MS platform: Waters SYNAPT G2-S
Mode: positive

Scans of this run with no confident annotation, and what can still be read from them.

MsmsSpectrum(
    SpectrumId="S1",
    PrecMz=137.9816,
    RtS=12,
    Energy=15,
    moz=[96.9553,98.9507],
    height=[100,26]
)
Likely inorganic or metal-containing ion. This scan alone may not settle the call.

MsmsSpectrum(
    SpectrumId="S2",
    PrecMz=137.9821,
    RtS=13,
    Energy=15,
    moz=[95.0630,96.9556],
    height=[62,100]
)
Likely inorganic or metal-containing ion. This scan alone may not settle the call.

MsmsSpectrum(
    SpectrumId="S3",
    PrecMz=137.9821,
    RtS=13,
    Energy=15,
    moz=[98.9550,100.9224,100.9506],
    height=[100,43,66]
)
Likely inorganic or metal-containing ion. This scan alone may not settle the call.

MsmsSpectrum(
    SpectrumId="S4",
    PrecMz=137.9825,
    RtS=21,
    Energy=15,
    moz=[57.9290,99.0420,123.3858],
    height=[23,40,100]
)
Likely inorganic or metal-containing ion. This scan alone may not settle the call.

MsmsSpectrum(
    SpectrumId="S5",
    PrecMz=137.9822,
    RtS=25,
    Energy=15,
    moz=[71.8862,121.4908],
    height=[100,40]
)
Likely inorganic or metal-containing ion. This scan alone may not settle the call.

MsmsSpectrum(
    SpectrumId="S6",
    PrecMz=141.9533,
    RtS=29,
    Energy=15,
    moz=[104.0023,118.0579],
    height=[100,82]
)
Likely inorganic or metal-containing ion. This scan alone may not settle the call.

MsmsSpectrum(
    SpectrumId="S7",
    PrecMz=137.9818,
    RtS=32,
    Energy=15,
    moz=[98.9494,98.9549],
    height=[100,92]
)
Likely inorganic or metal-containing ion. This scan alone may not settle the call.

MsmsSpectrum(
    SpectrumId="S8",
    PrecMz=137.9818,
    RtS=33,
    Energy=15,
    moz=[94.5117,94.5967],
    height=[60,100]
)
Likely inorganic or metal-containing ion. This scan alone may not settle the call.

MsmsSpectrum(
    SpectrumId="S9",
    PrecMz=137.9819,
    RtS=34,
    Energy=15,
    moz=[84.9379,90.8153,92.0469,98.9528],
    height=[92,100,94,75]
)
Likely inorganic or metal-containing ion. This scan alone may not settle the call.

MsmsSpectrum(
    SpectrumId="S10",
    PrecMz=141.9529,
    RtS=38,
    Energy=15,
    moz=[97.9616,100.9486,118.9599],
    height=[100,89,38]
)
Likely inorganic or metal-containing ion.

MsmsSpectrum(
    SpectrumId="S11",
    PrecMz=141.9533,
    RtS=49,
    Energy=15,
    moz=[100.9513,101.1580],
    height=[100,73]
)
Likely inorganic or metal-containing ion. This scan alone may not settle the call.

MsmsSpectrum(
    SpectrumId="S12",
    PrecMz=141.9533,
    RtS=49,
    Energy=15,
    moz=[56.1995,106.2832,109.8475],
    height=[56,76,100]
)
Likely inorganic or metal-containing ion. This scan alone may not settle the call.

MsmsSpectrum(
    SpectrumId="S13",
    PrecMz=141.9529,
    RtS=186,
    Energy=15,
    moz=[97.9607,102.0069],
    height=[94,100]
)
Likely inorganic or metal-containing ion. This scan alone may not settle the call.

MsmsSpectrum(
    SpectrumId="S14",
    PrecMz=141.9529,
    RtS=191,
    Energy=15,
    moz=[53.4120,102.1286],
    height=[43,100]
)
Likely inorganic or metal-containing ion. This scan alone may not settle the call.

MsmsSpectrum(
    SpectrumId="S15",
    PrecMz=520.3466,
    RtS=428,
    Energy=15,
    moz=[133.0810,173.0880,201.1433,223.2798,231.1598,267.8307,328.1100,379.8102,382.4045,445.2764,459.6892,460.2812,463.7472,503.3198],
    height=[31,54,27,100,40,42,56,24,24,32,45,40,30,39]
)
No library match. No formula scored well. Mass differences fit NH3 to 503.3198.

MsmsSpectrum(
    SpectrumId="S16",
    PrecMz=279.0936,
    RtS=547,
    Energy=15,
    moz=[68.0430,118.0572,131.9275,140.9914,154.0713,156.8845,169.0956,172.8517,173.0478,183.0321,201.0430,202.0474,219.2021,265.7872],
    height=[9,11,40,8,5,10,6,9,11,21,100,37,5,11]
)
Ion formula C18H16OP+; adduct and structure open. Some main peaks are unassigned, so the spectrum may be mixed.

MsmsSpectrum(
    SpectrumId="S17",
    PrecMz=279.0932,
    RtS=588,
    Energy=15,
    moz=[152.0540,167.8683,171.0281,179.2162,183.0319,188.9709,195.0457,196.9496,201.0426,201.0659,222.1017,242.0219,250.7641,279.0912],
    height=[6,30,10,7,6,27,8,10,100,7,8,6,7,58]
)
Ion formula probably C18H16OP+. Some main peaks are unassigned, so the spectrum may be mixed.

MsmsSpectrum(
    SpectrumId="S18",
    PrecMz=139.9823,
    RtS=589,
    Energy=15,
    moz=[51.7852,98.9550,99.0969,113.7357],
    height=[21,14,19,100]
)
Likely inorganic or metal-containing ion. This scan alone may not settle the call.

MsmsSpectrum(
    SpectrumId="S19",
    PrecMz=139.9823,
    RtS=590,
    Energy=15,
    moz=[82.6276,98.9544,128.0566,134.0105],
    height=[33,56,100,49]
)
Likely inorganic or metal-containing ion. This scan alone may not settle the call.

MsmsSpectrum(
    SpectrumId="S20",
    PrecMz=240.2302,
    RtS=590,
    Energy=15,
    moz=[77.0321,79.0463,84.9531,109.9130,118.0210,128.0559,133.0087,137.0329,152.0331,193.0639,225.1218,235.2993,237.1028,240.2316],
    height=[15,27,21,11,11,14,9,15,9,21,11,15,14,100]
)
Ion formula C15H30NO+; adduct and structure open. Possibly formed in the source. Some main peaks are unassigned, so the spectrum may be mixed.

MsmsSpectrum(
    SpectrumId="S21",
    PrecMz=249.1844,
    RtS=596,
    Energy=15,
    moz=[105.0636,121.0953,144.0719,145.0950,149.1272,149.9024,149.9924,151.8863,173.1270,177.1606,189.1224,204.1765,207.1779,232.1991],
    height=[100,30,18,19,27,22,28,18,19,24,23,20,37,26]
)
Ion formula probably C16H25O2+. This spectrum alone may not be enough to confirm it. Some main peaks are unassigned, so the spectrum may be mixed.

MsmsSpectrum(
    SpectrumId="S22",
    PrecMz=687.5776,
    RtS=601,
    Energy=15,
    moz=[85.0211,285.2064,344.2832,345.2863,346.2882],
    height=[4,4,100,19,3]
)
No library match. Tentative formulas, best first: C39H80N2O5P+ (score 0.16, explains 100%).

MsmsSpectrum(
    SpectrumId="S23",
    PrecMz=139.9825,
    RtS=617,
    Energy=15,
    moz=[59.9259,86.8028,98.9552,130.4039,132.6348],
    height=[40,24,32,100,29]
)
Likely inorganic or metal-containing ion. This scan alone may not settle the call.

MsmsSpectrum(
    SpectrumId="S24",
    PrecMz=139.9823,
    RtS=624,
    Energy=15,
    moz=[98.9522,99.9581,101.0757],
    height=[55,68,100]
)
Likely inorganic or metal-containing ion. This scan alone may not settle the call.

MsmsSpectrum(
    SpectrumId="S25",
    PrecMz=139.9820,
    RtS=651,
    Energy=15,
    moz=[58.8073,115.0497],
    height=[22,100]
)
Likely inorganic or metal-containing ion. This scan alone may not settle the call.

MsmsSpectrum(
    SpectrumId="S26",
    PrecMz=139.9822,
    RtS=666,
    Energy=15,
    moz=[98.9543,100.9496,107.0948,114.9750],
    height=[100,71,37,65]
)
Likely inorganic or metal-containing ion. This scan alone may not settle the call.

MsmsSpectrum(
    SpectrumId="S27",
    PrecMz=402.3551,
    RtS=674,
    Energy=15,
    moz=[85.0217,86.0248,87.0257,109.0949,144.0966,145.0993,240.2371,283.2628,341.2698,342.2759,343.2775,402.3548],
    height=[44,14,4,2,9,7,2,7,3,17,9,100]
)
Ion formula C23H48NO4+; adduct and structure open. This scan alone may not settle the call.

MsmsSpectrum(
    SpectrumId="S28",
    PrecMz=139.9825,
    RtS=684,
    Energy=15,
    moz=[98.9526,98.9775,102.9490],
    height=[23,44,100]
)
Likely inorganic or metal-containing ion. This scan alone may not settle the call.

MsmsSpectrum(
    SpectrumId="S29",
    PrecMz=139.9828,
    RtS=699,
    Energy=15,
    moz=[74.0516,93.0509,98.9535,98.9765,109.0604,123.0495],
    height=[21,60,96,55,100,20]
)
Likely inorganic or metal-containing ion. This scan alone may not settle the call.
